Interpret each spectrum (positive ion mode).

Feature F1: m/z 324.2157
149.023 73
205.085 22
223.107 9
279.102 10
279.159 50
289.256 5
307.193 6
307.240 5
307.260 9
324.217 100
Tentative composition C18H30NO4+. A better scan would help confirm this. Estimated probability 0.88. Retention 128 s.
Assigned peaks: 324.217 C18H30NO4+ precursor | 279.159 C16H23O4+ (C2H7N lost) | 149.023 C8H5O3+

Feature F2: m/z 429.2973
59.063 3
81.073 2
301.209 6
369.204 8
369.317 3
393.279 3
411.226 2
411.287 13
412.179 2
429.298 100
Tentative composition C27H41O4+. A better scan would help confirm this. Retention 129 s.

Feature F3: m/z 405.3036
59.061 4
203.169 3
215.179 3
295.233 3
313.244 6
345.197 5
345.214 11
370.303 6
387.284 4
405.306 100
Low-mass fragments fit 59.061 C2H7N2+. Retention 136 s.

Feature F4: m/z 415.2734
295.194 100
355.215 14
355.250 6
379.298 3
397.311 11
Candidate ion formulas, none certain: C20H39N4O3S+ (73% of fragment height). Retention 136 s.

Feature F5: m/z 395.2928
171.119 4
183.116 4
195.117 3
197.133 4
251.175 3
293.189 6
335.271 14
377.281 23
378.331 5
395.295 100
Tentative composition C27H39O2+. A better scan would help confirm this. Retention 149 s.

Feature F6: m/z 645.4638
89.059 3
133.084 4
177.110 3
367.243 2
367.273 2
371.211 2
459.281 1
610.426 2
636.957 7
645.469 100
Neutral losses: H2O + NH3 to 610.426. Low-mass fragments fit 89.059 C4H9O2+. Possible markers: 89.059 (polyethylene glycol unit). Retention 155 s.

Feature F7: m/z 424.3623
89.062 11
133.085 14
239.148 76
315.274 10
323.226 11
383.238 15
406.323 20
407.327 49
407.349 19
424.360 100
Tentatively Laureth-5, CCCCCCCCCCCCOCCOCCOCCOCCOCCO or a related isomer (C22H46O6, [M+NH4]+). Retention 177 s.

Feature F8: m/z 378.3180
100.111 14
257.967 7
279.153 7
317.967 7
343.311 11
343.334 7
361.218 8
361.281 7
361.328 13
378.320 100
Low-mass fragments fit 100.111 C6H14N+. Retention 182 s.

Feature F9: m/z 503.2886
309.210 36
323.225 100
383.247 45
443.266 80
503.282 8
Candidate ion formulas, none certain: C22H49O8P2+ (94% of fragment height). Neutral losses: C2H4O2 to 443.266, C6H12O6 to 323.225. Retention 190 s.

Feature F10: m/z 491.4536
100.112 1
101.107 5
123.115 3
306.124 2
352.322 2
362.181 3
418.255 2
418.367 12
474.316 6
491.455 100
Low-mass fragments fit 101.107 C5H13N2+, 100.112 C6H14N+. Retention 261 s.

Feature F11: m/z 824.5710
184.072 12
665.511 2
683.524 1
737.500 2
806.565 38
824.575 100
Tentative composition C46H81NO9P+. The selected precursor is its M+2 isotope peak. Retention 262 s.

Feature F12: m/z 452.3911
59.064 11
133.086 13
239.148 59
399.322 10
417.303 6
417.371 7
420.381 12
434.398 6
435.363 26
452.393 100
Neutral losses: NH3 to 435.363. Retention 266 s.

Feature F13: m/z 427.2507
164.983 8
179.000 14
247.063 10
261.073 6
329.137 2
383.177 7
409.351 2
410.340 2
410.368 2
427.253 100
Unknown. Retention 276 s.

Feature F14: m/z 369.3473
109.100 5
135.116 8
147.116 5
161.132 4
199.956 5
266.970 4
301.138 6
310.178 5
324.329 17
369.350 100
Low-mass fragments fit 161.132 C12H17+, 147.116 C11H15+, 135.116 C10H15+. Retention 290 s.

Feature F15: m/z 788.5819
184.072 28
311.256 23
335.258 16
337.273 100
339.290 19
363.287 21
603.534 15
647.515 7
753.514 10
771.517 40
Tentative composition C43H83NO9P+. Estimated probability 0.52. Retention 292 s.
Assigned peaks: 647.515 C40H72O4P+ | 603.534 C39H71O4+ | 363.287 C23H39O3+ | 339.290 C21H39O3+ | 337.273 C21H37O3+ | 335.258 C21H35O3+ | 184.072 C9H12O4+•

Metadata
Organism: Mus musculus
Method: QTOF positive mode
Treatment: BSA (control)
Material: macrophages
Genotype: RAGE knockout
Project: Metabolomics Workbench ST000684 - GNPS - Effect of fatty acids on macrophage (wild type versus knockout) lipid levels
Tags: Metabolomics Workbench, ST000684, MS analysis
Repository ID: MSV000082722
